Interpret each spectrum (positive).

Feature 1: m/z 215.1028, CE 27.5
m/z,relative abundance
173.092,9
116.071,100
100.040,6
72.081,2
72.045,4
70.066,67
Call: Likely 1-(2-acetamidoacetyl)pyrrolidine-2-carboxylic acid, CC(=O)NCC(=O)N1CCCC1C(=O)O or a close isomer (C9H14N2O4, [M+H]+). Class: Carboxylic acids and derivatives.
Chance of each structure for C9H14N2O4 [M+H]+: 1-(2-acetamidoacetyl)pyrrolidine-2-carboxylic acid, CC(=O)NCC(=O)N1CCCC1C(=O)O 77%; not listed 23%
Peak assignments: 70.066 C4H8N+; 72.045 C3H6NO+; 100.040 C4H6NO2+; 116.071 C5H10NO2+ (C4H5NO2 lost); 173.092 C7H13N2O3+ (C2H2O lost)

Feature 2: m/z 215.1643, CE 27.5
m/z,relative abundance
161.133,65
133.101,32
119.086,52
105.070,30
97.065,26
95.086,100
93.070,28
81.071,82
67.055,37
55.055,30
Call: Likely formula C12H22O3 ([M+H]+, ion C12H23O3+).
Peak assignments: 55.055 C4H7+; 67.055 C5H7+; 81.071 C6H9+; 93.070 C7H9+; 95.086 C7H11+; 97.065 C6H9O+; 105.070 C8H9+; 119.086 C9H11+ (C3H12O3 lost); 133.101 C10H13+ (C2H10O3 lost); 161.133 C12H17+ (3 H2O lost)

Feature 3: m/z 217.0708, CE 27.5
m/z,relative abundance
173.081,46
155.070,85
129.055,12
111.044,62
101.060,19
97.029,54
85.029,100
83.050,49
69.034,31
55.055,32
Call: Neutral losses: CO2 to 173.081, C5H8O4 to 85.029. By mass alone: 173.081 C8H13O4+, 155.070 C8H11O3+, 129.055 C6H9O3+, 111.044 C6H7O2+, 101.060 C5H9O2+, 97.029 C5H5O2+.

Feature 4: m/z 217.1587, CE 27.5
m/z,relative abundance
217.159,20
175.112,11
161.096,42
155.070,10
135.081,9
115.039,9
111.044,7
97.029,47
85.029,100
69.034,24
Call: Ion formula probably C15H21O+. Much of the strong signal is not assigned to this ion.

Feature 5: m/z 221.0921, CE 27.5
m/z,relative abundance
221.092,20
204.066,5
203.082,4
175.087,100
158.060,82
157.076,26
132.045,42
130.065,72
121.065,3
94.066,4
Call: [M+H]+ of C11H12N2O3; best candidate, uncertain: Oxindolylalanine, NC(CC1C(=O)Nc2ccccc21)C(=O)O. Class: Indoles and derivatives.
Chance of each structure for C11H12N2O3 [M+H]+: Oxindolylalanine, NC(CC1C(=O)Nc2ccccc21)C(=O)O 64%; O=C(O)C1CC2c3ccccc3NOC2N1 4%; 2-(3-amino-2-oxo-3,4-dihydro-1H-quinolin-4-yl)acetic acid, NC1C(=O)Nc2ccccc2C1CC(=O)O 4%; O=C(O)C1CC2(O)c3ccccc3NC2N1 3%; not listed 25%
Peak assignments: 94.066 C6H8N+; 130.065 C9H8N+ (C2H5NO3 lost); 132.045 C8H6NO+ (C3H7NO2 lost); 157.076 C10H9N2+ (CH2O2 + H2O lost); 158.060 C10H8NO+ (CH5NO2 lost); 175.087 C10H11N2O+ (CH2O2 lost); 204.066 C11H10NO3+ (NH3 lost); 221.092 C11H13N2O3+ precursor

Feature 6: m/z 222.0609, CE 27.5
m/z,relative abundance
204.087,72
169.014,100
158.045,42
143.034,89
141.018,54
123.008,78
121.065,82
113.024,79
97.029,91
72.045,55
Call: Ion formula probably C7H12NO7+.
Peak assignments: 72.045 C3H6NO+; 97.029 C5H5O2+; 113.024 C5H5O3+; 141.018 C6H5O4+ (CH7NO3 lost); 143.034 C6H7O4+ (CH5NO3 lost); 158.045 C6H8NO4+ (CH2O2 + H2O lost); 169.014 C7H5O5+ (2 H2O + NH3 lost)

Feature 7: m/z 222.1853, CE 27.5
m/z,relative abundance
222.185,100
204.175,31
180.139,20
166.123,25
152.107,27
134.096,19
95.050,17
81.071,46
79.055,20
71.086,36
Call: Likely formula C14H23NO ([M+H]+, ion C14H24NO+).
Peak assignments: 71.086 C5H11+; 79.055 C6H7+; 81.071 C6H9+; 95.050 C6H7O+; 134.096 C9H12N+ (C5H12O lost); 152.107 C9H14NO+ (C5H10 lost); 166.123 C10H16NO+ (C4H8 lost); 180.139 C11H18NO+ (C3H6 lost); 204.175 C14H22N+ (H2O lost); 222.185 C14H24NO+ precursor

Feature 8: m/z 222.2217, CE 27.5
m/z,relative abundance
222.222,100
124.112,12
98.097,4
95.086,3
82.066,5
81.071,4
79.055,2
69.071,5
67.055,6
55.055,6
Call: Likely formula C15H27N ([M+H]+, ion C15H28N+).
Peak assignments: 55.055 C4H7+; 67.055 C5H7+; 69.071 C5H9+; 79.055 C6H7+; 81.071 C6H9+; 82.066 C5H8N+; 95.086 C7H11+; 98.097 C6H12N+; 124.112 C8H14N+ (C7H14 lost); 222.222 C15H28N+ precursor

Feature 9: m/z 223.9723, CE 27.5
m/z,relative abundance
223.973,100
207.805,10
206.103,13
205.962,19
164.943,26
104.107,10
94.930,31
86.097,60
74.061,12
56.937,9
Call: Neutral losses: H2O to 205.962, C5H7NO3 to 94.930.

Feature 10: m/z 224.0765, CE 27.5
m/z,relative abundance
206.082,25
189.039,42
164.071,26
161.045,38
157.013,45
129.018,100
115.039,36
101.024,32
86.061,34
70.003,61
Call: Ion formula probably C7H14NO7+.
Peak assignments: 86.061 C4H8NO+; 101.024 C4H5O3+; 115.039 C5H7O3+; 129.018 C5H5O4+ (C2H9NO3 lost); 157.013 C6H5O5+ (CH9NO2 lost); 161.045 C6H9O5+ (CH5NO2 lost); 189.039 C7H9O6+ (H2O + NH3 lost)

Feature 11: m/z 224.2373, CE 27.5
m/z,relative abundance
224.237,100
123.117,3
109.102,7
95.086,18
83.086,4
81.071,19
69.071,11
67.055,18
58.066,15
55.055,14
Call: Likely formula C15H29N ([M+H]+, ion C15H30N+).
Peak assignments: 55.055 C4H7+; 58.066 C3H8N+; 67.055 C5H7+; 69.071 C5H9+; 81.071 C6H9+; 83.086 C6H11+; 95.086 C7H11+; 109.102 C8H13+; 123.117 C9H15+; 224.237 C15H30N+ precursor

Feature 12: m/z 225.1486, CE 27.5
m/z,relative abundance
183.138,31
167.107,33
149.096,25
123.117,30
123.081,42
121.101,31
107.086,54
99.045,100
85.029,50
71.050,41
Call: Likely formula C13H20O3 ([M+H]+, ion C13H21O3+).
Peak assignments: 71.050 C4H7O+; 85.029 C4H5O2+; 99.045 C5H7O2+; 107.086 C8H11+; 121.101 C9H13+; 123.081 C8H11O+; 123.117 C9H15+; 149.096 C10H13O+ (C3H8O2 lost); 167.107 C10H15O2+ (C3H6O lost); 183.138 C11H19O2+ (C2H2O lost)

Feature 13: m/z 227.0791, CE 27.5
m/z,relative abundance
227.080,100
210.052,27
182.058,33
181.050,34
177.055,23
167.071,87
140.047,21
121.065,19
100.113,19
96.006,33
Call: Likely formula C11H12N2O2 ([M+Na]+, ion C11H12N2NaO2+).
Chance of each structure for C11H12N2O2 [M+Na]+: Tryptophan, NC(Cc1c[nH]c2ccccc12)C(=O)O 35%; not listed 65%
Peak assignments: 96.006 C2H3NNaO2+; 121.065 C8H9O+; 140.047 C8H7NNa+ (C3H5NO2 lost); 167.071 C10H10NNa+•; 181.050 C10H8NNaO+•; 182.058 C10H9NNaO+ (CH3NO lost); 210.052 C11H9NNaO2+ (NH3 lost); 227.080 C11H12N2NaO2+ precursor

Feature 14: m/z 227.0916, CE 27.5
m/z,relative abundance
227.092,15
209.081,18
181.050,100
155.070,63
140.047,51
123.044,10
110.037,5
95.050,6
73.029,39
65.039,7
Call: [M+H]+ of C11H14O5, probably COc1cc(C(=O)CCO)cc(OC)c1O. Class: Organooxygen compounds.
Chance of each structure for C11H14O5 [M+H]+: COc1cc(C(=O)CCO)cc(OC)c1O 73%; not listed 27%
Peak assignments: 65.039 C5H5+; 73.029 C3H5O2+; 95.050 C6H7O+; 123.044 C7H7O2+; 140.047 C7H8O3+•; 155.070 C8H11O3+ (piece *c1cc(OC)c(O)c(OC)c1); 181.050 C9H9O4+ (C2H6O lost); 209.081 C11H13O4+ (H2O lost); 227.092 C11H15O5+ precursor

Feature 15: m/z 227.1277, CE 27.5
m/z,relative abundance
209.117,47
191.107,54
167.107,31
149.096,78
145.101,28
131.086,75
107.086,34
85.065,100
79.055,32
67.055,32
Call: [M+H]+ of C12H18O4, probably 12-hydroxyjasmonic acid, O=C(O)CC1CCC(=O)C1CC=CCCO.
Chance of each structure for C12H18O4 [M+H]+: 12-hydroxyjasmonic acid, O=C(O)CC1CCC(=O)C1CC=CCCO 88%; 5-[2-(5-acetyloxolan-2-yl)ethyl]oxolan-2-one, CC(=O)C1CCC(CCC2CCC(=O)O2)O1 3%; not listed 9%
Peak assignments: 67.055 C5H7+; 79.055 C6H7+; 85.065 C5H9O+ (piece *CC=CCCO); 107.086 C8H11+; 131.086 C10H11+ (C2H8O4 lost); 145.101 C11H13+ (CH6O4 lost); 149.096 C10H13O+ (C2H6O3 lost); 167.107 C10H15O2+ (piece *C1CCC(=O)C1CC=CCCO); 191.107 C12H15O2+ (2 H2O lost); 209.117 C12H17O3+ (H2O lost)

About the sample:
Source given for the study: Persicaria chinensis
Mass spectrometer: Q Exactive
Study: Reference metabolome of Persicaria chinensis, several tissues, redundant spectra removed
